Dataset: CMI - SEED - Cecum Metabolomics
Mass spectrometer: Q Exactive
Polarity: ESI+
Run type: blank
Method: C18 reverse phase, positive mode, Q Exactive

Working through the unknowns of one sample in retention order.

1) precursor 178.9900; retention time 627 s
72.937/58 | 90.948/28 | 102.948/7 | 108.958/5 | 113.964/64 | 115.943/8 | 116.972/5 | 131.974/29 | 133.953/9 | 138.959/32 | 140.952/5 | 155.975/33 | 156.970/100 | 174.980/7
Likely inorganic or metal-containing ion.

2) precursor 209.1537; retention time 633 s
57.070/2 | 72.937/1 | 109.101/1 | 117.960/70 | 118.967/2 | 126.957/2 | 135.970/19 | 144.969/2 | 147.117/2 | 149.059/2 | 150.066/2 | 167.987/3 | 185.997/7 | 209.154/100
Best ion formula, uncertain: C13H21O2+. A better scan would help confirm this.

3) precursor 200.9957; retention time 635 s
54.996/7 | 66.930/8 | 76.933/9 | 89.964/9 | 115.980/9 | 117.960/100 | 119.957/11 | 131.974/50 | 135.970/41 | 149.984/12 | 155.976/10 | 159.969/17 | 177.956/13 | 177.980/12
Likely inorganic or metal-containing ion.

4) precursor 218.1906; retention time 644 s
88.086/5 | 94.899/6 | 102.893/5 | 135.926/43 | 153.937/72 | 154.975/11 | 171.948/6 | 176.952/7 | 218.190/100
Likely inorganic or metal-containing ion.

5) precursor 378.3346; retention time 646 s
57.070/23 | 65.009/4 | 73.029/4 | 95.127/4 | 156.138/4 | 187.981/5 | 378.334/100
Ranked ion formulas (unconfirmed): C24H44NO2+ 0.28.

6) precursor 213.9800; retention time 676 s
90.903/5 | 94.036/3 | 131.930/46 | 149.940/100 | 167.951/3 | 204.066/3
Likely inorganic or metal-containing ion.
